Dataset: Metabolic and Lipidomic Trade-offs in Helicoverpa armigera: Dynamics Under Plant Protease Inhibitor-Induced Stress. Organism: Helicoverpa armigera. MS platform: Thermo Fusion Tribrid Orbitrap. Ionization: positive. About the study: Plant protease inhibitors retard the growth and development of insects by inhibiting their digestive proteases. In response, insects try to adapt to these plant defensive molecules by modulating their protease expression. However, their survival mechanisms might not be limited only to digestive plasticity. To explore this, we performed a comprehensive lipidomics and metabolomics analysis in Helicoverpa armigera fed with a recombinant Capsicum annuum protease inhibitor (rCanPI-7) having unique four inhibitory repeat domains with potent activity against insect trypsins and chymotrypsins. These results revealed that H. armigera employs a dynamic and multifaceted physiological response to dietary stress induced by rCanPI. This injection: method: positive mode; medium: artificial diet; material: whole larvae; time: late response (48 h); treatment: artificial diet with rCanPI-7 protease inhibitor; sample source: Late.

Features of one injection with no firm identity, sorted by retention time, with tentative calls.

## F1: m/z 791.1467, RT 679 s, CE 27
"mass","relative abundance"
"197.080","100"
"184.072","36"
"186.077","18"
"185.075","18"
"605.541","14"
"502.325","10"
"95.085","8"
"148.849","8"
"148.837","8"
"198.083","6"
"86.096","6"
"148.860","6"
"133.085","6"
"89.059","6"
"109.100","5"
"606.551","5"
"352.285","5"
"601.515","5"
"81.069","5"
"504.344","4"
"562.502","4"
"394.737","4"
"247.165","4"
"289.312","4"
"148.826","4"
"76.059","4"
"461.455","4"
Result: By mass alone: 109.100 C8H13+, 95.085 C7H11+, 89.059 C4H9O2+, 86.096 C5H12N+.

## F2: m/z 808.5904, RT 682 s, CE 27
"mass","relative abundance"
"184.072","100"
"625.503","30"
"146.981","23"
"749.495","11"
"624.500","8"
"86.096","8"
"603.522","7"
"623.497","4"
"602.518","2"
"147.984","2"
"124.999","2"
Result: Best ion formula, uncertain: C46H83NO8P+. Likely class: Glycerophospholipids. A better scan would help confirm this. Confidence 0.86. The spectrum may be mixed.

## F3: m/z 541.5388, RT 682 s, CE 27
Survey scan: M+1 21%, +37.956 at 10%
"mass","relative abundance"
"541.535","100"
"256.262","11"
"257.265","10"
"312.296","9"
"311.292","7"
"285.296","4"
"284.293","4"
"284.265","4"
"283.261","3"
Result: Best ion formula, uncertain: C34H70NO3+. The selected precursor is its M+1 isotope peak.

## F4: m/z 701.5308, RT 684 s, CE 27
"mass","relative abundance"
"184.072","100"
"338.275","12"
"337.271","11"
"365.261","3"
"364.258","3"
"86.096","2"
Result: The ion is C39H75NO7P+. The selected precursor is its M+1 isotope peak. Confidence 0.93. The spectrum may be mixed.

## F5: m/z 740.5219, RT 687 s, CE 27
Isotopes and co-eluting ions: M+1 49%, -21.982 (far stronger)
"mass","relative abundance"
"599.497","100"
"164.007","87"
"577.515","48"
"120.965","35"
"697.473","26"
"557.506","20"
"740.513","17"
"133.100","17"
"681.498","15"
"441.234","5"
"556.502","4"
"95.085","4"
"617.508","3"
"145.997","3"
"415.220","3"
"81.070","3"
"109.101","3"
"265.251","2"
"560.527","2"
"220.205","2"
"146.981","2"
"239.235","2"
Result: Losses from the precursor: C2H8NO4P to 599.497. Main product ions: 697.473 C37H71NaO8P+, 599.497 C37H68NaO4+, 441.234 C21H39NaO6P+, 164.007 C2H8NNaO4P+, 133.100 C10H13+. Likely formula C39H76NO8P ([M+Na]+, ion C39H76NNaO8P+). Likely class: Glycerophospholipids. Confidence 0.90.

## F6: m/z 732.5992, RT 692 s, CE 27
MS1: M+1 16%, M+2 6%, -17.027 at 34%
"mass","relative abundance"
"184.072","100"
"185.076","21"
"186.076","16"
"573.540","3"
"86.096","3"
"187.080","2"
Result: Best ion formula, uncertain: C40H83N3O6P+. Another ion of the same compound would help confirm this. Confidence 0.83.

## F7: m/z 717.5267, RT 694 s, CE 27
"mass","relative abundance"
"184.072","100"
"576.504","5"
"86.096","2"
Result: The ion is C39H75NO8P+. Likely class: Glycerophospholipids. The selected precursor is its M+1 isotope peak. Confidence 0.96. The spectrum may be mixed.

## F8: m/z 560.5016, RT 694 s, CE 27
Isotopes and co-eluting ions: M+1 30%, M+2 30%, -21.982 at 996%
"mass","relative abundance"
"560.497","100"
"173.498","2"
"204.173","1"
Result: The ion is C34H67NNaO3+. Another ion of the same compound would help confirm this.

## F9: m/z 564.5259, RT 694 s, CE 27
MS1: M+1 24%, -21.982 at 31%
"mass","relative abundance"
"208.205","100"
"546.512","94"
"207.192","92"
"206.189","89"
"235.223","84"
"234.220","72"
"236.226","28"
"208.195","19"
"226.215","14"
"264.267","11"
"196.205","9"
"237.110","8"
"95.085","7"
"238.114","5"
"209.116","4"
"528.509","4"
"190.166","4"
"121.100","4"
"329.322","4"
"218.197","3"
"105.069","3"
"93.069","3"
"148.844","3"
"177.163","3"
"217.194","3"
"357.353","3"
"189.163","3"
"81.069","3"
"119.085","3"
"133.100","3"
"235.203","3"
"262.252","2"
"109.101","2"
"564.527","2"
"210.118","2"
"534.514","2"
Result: Losses from the precursor: H2O to 546.512. The ion is C36H68NO3+. The selected precursor is its M+2 isotope peak.

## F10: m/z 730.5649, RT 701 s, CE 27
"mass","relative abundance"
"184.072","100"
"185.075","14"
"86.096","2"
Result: Best ion formula, uncertain: C41H79NO7P+. The selected precursor is its M+2 isotope peak. Confidence 0.83. The spectrum may be mixed.

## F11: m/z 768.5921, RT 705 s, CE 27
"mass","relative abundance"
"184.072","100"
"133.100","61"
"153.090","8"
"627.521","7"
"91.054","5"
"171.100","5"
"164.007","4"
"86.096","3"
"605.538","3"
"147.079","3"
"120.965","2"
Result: Fragments: 184.072 C5H15NO4P+, 153.090 C9H13O2+, 133.100 C10H13+. Likely formula C44H82NO7P ([M+H]+, ion C44H83NO7P+). Likely class: Glycerophospholipids. Confidence 0.88. The spectrum may be mixed.

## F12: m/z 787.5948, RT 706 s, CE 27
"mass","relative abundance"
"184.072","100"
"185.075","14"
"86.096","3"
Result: Best ion formula, uncertain: C43H84N2O8P+. Another ion of the same compound would help confirm this. Confidence 0.78.

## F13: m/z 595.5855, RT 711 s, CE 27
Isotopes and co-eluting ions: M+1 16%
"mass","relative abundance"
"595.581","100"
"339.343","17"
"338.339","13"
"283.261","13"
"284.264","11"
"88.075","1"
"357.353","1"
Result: The ion is C38H76NO3+. The selected precursor is its M+1 isotope peak.

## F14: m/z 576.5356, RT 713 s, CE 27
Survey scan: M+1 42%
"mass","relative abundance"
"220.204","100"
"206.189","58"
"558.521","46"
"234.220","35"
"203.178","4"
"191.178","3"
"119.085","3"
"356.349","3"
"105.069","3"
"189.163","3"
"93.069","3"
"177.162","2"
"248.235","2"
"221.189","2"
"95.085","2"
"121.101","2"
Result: Losses from the precursor: H2O to 558.521. Fragments: 558.521 C37H68NO2+, 234.220 C16H28N+, 220.204 C15H26N+, 206.189 C14H24N+. Likely formula C37H69NO3 ([M+H]+, ion C37H70NO3+). Confidence 0.81.

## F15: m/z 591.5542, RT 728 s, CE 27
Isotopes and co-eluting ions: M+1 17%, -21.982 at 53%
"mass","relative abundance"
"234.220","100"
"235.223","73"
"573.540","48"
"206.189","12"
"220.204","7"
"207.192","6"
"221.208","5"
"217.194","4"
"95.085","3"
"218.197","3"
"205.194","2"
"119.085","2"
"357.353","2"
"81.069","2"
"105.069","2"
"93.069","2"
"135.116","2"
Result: Losses from the precursor: H2O to 573.540. The ion is C38H72NO3+. The selected precursor is its M+1 isotope peak.

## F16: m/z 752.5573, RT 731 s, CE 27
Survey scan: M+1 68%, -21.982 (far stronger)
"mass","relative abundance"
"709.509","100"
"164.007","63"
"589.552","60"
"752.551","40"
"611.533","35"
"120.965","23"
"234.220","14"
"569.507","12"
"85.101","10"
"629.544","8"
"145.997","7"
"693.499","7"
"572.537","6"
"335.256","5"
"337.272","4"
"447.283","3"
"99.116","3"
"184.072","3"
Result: Losses from the precursor: C2H8NO4P to 611.533. Fragment formulas: 709.509 C39H75NaO7P+, 164.007 C2H8NNaO4P+. Likely formula C41H80NO7P ([M+Na]+, ion C41H80NNaO7P+). Likely class: Glycerophospholipids. Confidence 0.89.
